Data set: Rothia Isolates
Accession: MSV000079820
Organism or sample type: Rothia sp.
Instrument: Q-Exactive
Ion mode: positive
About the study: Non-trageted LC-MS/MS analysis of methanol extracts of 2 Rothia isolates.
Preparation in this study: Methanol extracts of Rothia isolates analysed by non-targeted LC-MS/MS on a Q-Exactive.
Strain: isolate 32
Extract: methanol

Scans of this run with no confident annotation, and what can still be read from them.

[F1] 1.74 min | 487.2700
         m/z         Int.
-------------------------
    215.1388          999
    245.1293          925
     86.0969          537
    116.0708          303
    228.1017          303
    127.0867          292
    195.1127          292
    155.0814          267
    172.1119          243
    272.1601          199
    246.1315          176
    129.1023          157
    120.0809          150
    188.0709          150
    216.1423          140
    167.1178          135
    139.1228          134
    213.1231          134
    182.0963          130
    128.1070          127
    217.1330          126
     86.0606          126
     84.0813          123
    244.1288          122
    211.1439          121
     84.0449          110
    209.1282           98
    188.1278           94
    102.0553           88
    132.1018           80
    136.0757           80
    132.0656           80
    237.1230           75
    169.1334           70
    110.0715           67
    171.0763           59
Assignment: By mass alone: 172.1119 C12H14N+, 171.0763 C7H11N2O3+, 169.1334 C9H17N2O+, 167.1178 C9H15N2O+, 155.0814 C7H11N2O2+, 139.1228 C8H15N2+, 136.0757 C8H10NO+, 132.1018 C6H14NO2+, 132.0656 C5H10NO3+, 129.1023 C6H13N2O+, 128.1070 C7H14NO+, 127.0867 C6H11N2O+, 120.0809 C8H10N+, 116.0708 C5H10NO2+, 110.0715 C5H8N3+, 102.0553 C4H8NO2+, 86.0969 C5H12N+, 86.0606 C4H8NO+, 84.0813 C5H10N+, 84.0449 C4H6NO+. Commonly read as 120.0809 (phenylalanine immonium), 86.0969 (leucine or isoleucine immonium), though other structures fit. Ranked ion formulas (unconfirmed): C29H35N4O3+ (score 0.12, explains 88%).

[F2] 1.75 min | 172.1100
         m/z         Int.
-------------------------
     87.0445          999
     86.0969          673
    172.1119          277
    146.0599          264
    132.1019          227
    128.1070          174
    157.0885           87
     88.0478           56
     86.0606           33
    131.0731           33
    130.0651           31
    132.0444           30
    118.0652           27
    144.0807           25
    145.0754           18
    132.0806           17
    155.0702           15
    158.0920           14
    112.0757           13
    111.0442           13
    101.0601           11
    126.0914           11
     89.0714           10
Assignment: By mass alone: 128.1070 C7H14NO+, 87.0445 C4H7O2+, 86.0969 C5H12N+. Commonly read as 86.0969 (leucine or isoleucine immonium), though other structures fit.

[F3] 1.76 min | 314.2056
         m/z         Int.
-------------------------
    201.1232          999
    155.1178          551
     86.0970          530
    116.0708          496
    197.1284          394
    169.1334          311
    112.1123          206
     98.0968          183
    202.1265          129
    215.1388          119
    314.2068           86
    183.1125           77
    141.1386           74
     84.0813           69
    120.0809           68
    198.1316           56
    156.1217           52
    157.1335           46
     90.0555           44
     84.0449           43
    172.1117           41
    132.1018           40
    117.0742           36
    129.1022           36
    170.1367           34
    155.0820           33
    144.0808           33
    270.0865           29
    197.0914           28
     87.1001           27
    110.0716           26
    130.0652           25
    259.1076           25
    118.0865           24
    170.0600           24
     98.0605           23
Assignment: Ion formula C15H28N3O4+; adduct and structure open. Class: Carboxylic acids and derivatives. This scan alone may not settle the call.
Annotated peaks: 314.2068 = C15H28N3O4+ precursor | 215.1388 = C10H19N2O3+ | 201.1232 = C9H17N2O3+ | 197.1284 = C10H17N2O2+ | 183.1125 = C9H15N2O2+ | 172.1117 = C12H14N+ | 169.1334 = C9H17N2O+ | 157.1335 = C8H17N2O+ | 155.1178 = C8H15N2O+ | 141.1386 = C8H17N2+ | 132.1018 = C6H14NO2+ | 120.0809 = C8H10N+ | 116.0708 = C5H10NO2+ | 112.1123 = C7H14N+ | 98.0968 = C6H12N+ | 90.0555 = C3H8NO2+ | 86.0970 = C5H12N+ | 84.0813 = C5H10N+ | 84.0449 = C4H6NO+

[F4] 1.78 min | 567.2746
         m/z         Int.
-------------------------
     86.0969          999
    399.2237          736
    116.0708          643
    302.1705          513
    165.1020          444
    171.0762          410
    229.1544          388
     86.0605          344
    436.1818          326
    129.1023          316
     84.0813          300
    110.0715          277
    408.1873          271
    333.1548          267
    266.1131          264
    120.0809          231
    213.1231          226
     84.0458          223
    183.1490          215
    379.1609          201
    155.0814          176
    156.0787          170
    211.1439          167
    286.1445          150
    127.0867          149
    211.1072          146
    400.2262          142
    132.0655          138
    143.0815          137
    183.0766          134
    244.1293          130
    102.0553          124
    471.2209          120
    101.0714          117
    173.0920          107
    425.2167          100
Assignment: By mass alone: 173.0920 C7H13N2O3+, 171.0762 C7H11N2O3+, 165.1020 C9H13N2O+, 155.0814 C7H11N2O2+, 143.0815 C6H11N2O2+, 132.0655 C5H10NO3+, 129.1023 C6H13N2O+, 127.0867 C6H11N2O+, 120.0809 C8H10N+, 116.0708 C5H10NO2+, 110.0715 C5H8N3+, 102.0553 C4H8NO2+, 101.0714 C4H9N2O+, 86.0969 C5H12N+, 86.0605 C4H8NO+, 84.0813 C5H10N+. Commonly read as 120.0809 (phenylalanine immonium), 110.0715 (histidine immonium), 86.0969 (leucine or isoleucine immonium), though other structures fit.

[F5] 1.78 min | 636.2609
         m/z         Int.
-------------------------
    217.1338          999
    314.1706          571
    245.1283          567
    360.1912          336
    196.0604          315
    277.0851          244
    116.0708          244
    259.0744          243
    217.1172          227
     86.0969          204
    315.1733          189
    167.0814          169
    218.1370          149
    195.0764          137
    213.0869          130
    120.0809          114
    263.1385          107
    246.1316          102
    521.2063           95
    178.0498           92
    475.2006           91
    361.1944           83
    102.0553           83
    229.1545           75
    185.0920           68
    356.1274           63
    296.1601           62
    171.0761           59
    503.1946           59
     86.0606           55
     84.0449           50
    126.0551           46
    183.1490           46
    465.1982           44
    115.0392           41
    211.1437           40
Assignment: By mass alone: 171.0761 C7H11N2O3+, 167.0814 C8H11N2O2+, 120.0809 C8H10N+, 116.0708 C5H10NO2+, 102.0553 C4H8NO2+, 86.0969 C5H12N+, 86.0606 C4H8NO+, 84.0449 C4H6NO+. Commonly read as 86.0969 (leucine or isoleucine immonium), though other structures fit.

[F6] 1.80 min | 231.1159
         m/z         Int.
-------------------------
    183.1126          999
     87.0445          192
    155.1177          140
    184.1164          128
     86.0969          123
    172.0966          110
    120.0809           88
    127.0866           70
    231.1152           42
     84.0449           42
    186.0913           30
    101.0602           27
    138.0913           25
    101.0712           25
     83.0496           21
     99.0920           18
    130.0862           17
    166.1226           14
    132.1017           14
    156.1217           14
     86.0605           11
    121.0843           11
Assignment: Likely formula C10H18N2O2S ([M+H]+, ion C10H19N2O2S+).
Structure candidates for C10H18N2O2S [M+H]+, most likely first: 29% 3-(2-methylsulfanylethyl)-6-propan-2-ylpiperazine-2,5-dione, CSCCC1NC(=O)C(C(C)C)NC1=O | 71% not listed
Annotated peaks: 231.1152 = C10H19N2O2S+ precursor | 183.1126 = C9H15N2O2+ | 155.1177 = C8H15N2O+ | 127.0866 = C6H11N2O+ | 120.0809 = C8H10N+ | 87.0445 = C4H7O2+ | 86.0969 = C5H12N+ | 84.0449 = C4H6NO+

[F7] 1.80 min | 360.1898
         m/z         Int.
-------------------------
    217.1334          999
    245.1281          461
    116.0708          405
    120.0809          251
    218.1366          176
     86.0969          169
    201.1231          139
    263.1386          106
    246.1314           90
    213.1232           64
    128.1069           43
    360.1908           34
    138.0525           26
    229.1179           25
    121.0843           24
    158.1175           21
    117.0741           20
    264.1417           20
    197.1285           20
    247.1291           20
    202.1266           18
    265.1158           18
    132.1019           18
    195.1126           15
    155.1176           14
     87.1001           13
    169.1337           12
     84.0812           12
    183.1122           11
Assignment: [M+H]+ of C19H25N3O4; probably Pro-Phe-Pro, O=C(NC(Cc1ccccc1)C(=O)N1CCCC1C(=O)O)C1CCCN1 or a near isomer. Class: Polypeptides.
Structure candidates for C19H25N3O4 [M+H]+, most likely first: 73% Pro-Phe-Pro, O=C(NC(Cc1ccccc1)C(=O)N1CCCC1C(=O)O)C1CCCN1 | 8% Phe-Pro-Pro, NC(Cc1ccccc1)C(=O)N1CCCC1C(=O)N1CCCC1C(=O)O | 19% not listed
Annotated peaks: 360.1908 = C19H26N3O4+ precursor | 263.1386 = C14H19N2O3+ | 245.1281 = C14H17N2O2+ | 217.1334 = C13H17N2O+ | 213.1232 = C10H17N2O3+ | 201.1231 = C9H17N2O3+ | 128.1069 = C7H14NO+ | 120.0809 = C8H10N+ | 116.0708 = C5H10NO2+ | 86.0969 = C5H12N+

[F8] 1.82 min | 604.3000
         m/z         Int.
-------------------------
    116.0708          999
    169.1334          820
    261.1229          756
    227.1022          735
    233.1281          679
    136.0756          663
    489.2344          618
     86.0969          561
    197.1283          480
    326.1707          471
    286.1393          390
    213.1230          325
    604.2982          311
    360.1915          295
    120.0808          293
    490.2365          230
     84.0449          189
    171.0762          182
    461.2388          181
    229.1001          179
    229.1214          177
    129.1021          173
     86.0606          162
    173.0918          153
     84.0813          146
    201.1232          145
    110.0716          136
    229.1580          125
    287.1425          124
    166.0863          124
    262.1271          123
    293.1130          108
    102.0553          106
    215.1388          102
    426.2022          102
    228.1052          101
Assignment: [M+H]+ of C29H41N5O9; probably beta-casochemotide-1, CC(C)C(NC(=O)C1CCCN1C(=O)C(N)Cc1ccc(O)cc1)C(=O)NC(CCC(=O)O)C(=O)N1CCCC1C(=O)O or a near isomer. Class: Polypeptides.
Structure candidates for C29H41N5O9 [M+H]+, most likely first: 74% beta-casochemotide-1, CC(C)C(NC(=O)C1CCCN1C(=O)C(N)Cc1ccc(O)cc1)C(=O)NC(CCC(=O)O)C(=O)N1CCCC1C(=O)O | 26% not listed
Annotated peaks: 604.2982 = C29H42N5O9+ precursor | 489.2344 = C24H33N4O7+ | 461.2388 = C23H33N4O6+ | 426.2022 = C23H28N3O5+ | 360.1915 = C19H26N3O4+ | 326.1707 = C15H24N3O5+ | 293.1130 = C14H17N2O5+ | 286.1393 = C12H20N3O5+ | 261.1229 = C14H17N2O3+ | 233.1281 = C13H17N2O2+ | 229.1580 = C16H21O+ | 229.1214 = C15H17O2+ | 227.1022 = C10H15N2O4+ | 215.1388 = C10H19N2O3+ | 213.1230 = C10H17N2O3+ | 201.1232 = C9H17N2O3+ | 197.1283 = C10H17N2O2+ | 173.0918 = C7H13N2O3+ | 171.0762 = C7H11N2O3+ | 169.1334 = C9H17N2O+ | 166.0863 = C9H12NO2+ | 136.0756 = C8H10NO+ | 129.1021 = C6H13N2O+ | 120.0808 = C8H10N+ | 116.0708 = C5H10NO2+ | 110.0716 = C5H8N3+ | 102.0553 = C4H8NO2+ | 86.0969 = C5H12N+ | 86.0606 = C4H8NO+ | 84.0813 = C5H10N+ | 84.0449 = C4H6NO+

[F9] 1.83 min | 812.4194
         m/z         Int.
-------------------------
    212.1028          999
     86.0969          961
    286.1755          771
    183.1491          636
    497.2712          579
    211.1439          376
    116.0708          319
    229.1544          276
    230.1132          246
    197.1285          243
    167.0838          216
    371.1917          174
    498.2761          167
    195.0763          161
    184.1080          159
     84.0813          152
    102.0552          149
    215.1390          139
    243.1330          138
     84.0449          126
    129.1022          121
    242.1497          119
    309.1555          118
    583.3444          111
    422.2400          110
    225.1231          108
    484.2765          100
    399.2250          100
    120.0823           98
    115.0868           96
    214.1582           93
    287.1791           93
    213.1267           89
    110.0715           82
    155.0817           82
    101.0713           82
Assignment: By mass alone: 155.0817 C7H11N2O2+, 129.1022 C6H13N2O+, 116.0708 C5H10NO2+, 115.0868 C5H11N2O+, 110.0715 C5H8N3+, 102.0552 C4H8NO2+, 101.0713 C4H9N2O+, 86.0969 C5H12N+, 84.0813 C5H10N+, 84.0449 C4H6NO+. Commonly read as 86.0969 (leucine or isoleucine immonium), 84.0813 (lysine or pipecolate immonium), though other structures fit.

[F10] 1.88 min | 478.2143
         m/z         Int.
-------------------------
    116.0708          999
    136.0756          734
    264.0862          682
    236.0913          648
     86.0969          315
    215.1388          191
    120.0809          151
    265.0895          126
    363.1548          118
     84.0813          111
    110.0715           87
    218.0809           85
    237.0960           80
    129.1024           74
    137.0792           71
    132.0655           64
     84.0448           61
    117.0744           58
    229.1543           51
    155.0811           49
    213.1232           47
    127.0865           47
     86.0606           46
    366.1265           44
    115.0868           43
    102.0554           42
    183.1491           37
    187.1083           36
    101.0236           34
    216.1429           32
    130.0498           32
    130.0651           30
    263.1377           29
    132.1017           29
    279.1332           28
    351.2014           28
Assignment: By mass alone: 136.0756 C8H10NO+, 132.0655 C5H10NO3+, 129.1024 C6H13N2O+, 120.0809 C8H10N+, 116.0708 C5H10NO2+, 110.0715 C5H8N3+, 86.0969 C5H12N+, 84.0813 C5H10N+, 84.0448 C4H6NO+. Commonly read as 136.0756 (tyrosine immonium), 120.0809 (phenylalanine immonium), 86.0969 (leucine or isoleucine immonium), though other structures fit.

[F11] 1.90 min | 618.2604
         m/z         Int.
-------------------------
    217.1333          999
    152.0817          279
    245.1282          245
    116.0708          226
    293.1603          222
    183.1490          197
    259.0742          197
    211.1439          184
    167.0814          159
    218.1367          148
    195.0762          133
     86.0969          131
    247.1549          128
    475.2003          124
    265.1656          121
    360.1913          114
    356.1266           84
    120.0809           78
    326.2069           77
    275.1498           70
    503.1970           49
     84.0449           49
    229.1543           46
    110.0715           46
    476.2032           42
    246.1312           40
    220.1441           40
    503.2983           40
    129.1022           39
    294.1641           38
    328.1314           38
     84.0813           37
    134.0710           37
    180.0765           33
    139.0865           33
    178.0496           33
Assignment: By mass alone: 167.0814 C8H11N2O2+, 152.0817 C7H10N3O+, 120.0809 C8H10N+, 116.0708 C5H10NO2+, 86.0969 C5H12N+.

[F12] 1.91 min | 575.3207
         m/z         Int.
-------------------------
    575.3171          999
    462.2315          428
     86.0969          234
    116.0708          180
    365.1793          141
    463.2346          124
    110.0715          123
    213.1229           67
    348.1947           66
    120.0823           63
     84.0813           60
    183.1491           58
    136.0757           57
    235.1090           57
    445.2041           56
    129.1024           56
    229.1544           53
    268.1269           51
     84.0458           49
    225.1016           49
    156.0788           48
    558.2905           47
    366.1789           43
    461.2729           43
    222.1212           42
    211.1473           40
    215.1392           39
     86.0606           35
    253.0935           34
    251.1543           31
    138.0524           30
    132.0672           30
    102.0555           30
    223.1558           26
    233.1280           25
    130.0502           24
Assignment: By mass alone: 136.0757 C8H10NO+, 130.0502 C5H8NO3+, 129.1024 C6H13N2O+, 116.0708 C5H10NO2+, 110.0715 C5H8N3+, 102.0555 C4H8NO2+, 86.0969 C5H12N+, 86.0606 C4H8NO+, 84.0813 C5H10N+. Commonly read as 110.0715 (histidine immonium), 86.0969 (leucine or isoleucine immonium), though other structures fit.

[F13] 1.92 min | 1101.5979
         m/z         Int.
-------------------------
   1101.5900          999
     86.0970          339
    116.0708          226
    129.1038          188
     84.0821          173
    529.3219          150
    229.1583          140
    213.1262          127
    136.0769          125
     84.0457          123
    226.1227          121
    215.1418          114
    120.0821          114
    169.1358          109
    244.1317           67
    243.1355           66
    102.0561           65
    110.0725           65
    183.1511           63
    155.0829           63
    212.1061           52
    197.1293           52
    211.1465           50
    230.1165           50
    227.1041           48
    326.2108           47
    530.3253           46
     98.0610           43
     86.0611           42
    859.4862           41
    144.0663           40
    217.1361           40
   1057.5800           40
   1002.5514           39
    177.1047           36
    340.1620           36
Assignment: By mass alone: 116.0708 C5H10NO2+, 86.0970 C5H12N+. Commonly read as 86.0970 (leucine or isoleucine immonium), though other structures fit.

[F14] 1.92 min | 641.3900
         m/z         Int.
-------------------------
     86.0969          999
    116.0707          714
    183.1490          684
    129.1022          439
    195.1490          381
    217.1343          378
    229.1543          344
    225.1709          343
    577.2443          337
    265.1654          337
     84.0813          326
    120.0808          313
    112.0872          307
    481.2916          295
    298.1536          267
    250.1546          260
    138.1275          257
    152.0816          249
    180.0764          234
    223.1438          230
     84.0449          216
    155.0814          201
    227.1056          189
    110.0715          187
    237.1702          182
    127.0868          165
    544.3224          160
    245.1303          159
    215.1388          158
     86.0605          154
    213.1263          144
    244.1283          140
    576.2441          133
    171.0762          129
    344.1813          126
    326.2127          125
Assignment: By mass alone: 171.0762 C7H11N2O3+, 155.0814 C7H11N2O2+, 152.0816 C7H10N3O+, 138.1275 C9H16N+, 129.1022 C6H13N2O+, 127.0868 C6H11N2O+, 120.0808 C8H10N+, 116.0707 C5H10NO2+, 112.0872 C5H10N3+, 110.0715 C5H8N3+, 86.0969 C5H12N+, 86.0605 C4H8NO+, 84.0813 C5H10N+, 84.0449 C4H6NO+. Commonly read as 120.0808 (phenylalanine immonium), 110.0715 (histidine immonium), 86.0969 (leucine or isoleucine immonium), though other structures fit. Ranked ion formulas (unconfirmed): C35H53N4O7+ (score 0.23, explains 91%).

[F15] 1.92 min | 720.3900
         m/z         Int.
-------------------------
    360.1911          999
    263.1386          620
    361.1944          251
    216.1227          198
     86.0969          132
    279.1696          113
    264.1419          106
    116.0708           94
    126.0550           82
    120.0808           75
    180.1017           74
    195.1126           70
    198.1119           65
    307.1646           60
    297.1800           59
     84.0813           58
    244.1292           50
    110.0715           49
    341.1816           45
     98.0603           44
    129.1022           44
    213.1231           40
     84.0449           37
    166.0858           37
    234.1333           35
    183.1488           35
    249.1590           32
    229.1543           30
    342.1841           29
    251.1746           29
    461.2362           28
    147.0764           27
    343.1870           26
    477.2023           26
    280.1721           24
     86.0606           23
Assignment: Best ion formula, uncertain: C34H54N7O10+. Another ion of the same compound would help confirm this.
Annotated peaks: 360.1911 = C19H26N3O4+ | 307.1646 = C16H23N2O4+ | 297.1800 = C15H25N2O4+ | 279.1696 = C15H23N2O3+ | 263.1386 = C14H19N2O3+ | 244.1292 = C10H18N3O4+ | 216.1227 = C10H18NO4+ | 213.1231 = C10H17N2O3+ | 198.1119 = C10H16NO3+ | 195.1126 = C10H15N2O2+ | 180.1017 = C10H14NO2+ | 129.1022 = C6H13N2O+ | 126.0550 = C6H8NO2+ | 120.0808 = C8H10N+ | 116.0708 = C5H10NO2+ | 110.0715 = C5H8N3+ | 98.0603 = C5H8NO+ | 86.0969 = C5H12N+ | 84.0813 = C5H10N+

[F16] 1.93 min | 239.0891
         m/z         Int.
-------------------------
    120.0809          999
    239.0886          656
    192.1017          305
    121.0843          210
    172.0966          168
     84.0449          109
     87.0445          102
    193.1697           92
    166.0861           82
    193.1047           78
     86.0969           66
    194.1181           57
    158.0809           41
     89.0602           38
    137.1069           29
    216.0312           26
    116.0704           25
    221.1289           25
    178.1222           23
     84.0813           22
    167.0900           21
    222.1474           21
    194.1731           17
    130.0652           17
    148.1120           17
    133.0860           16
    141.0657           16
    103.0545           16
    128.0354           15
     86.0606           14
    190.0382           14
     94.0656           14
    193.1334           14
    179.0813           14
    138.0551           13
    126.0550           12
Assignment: By mass alone: 172.0966 C8H14NO3+, 120.0809 C8H10N+, 87.0445 C4H7O2+, 86.0969 C5H12N+, 84.0449 C4H6NO+. Commonly read as 120.0809 (phenylalanine immonium), though other structures fit.
